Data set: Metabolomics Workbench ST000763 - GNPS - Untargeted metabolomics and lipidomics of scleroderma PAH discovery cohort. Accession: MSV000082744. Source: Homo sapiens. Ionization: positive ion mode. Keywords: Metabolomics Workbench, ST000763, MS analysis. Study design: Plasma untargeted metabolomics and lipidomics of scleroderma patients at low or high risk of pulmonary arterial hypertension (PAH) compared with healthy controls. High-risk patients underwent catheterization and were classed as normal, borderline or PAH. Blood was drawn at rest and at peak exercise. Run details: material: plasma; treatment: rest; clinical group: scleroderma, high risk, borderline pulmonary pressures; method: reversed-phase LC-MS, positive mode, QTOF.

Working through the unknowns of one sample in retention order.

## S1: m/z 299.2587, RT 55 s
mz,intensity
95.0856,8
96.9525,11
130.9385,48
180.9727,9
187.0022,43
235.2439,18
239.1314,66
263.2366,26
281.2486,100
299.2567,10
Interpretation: Neutral losses: H2O to 281.2486, CH2O2 + H2O to 235.2439. The ion is C18H35O3+. This scan alone may not settle the call.

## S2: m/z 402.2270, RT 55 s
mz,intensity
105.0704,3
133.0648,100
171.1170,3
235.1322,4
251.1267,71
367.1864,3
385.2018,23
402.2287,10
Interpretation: Neutral losses: NH3 to 385.2018. Main product ions: 385.2018 C23H29O5+, 251.1267 C14H19O4+, 235.1322 C14H19O3+, 133.0648 C9H9O+. Best ion formula, uncertain: C23H32NO5+. (p = 0.67)

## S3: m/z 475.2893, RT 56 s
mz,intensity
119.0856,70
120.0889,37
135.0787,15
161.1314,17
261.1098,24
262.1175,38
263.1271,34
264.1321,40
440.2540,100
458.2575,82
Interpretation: Neutral losses: H2O + NH3 to 440.2540. By mass alone: 119.0856 C9H11+. No formula scored well. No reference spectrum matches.

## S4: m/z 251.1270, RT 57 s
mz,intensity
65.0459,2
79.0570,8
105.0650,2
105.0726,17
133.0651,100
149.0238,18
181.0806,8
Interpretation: Assigned ions: 149.0238 C8H5O3+, 133.0651 C9H9O+. C14H19O4+; most likely C14H18O4 as [M+H]+. No structure assigned. Likely class: Benzene and substituted derivatives. (p = 0.80)

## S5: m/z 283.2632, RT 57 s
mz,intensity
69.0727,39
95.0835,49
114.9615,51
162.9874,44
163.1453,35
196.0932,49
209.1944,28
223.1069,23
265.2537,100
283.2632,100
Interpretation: Neutral losses: H2O to 265.2537. No formula scored well. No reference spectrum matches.

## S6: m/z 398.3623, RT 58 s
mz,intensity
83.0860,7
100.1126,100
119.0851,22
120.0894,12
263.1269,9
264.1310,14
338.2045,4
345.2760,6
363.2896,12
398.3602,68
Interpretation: Candidate ion formulas, none certain: C24H48NO3+ 0.59. If right, neutral C24H47NO3, [M+H]+. Under C24H48NO3+: peaks explained: 119.0851 C9H11+, 100.1126 C6H14N+, 83.0860 C6H11+. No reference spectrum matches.

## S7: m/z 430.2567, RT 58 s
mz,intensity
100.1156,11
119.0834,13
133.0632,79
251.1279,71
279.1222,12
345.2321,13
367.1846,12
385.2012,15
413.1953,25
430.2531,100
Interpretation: Neutral losses: C2H7N to 385.2012. No formula scored well. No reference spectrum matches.

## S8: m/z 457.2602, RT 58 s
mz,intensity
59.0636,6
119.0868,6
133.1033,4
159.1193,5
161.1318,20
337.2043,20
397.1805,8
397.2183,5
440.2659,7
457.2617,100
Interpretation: Best ion formula, uncertain: C25H34FN4O3+. This scan alone may not settle the call. (p = 0.76)
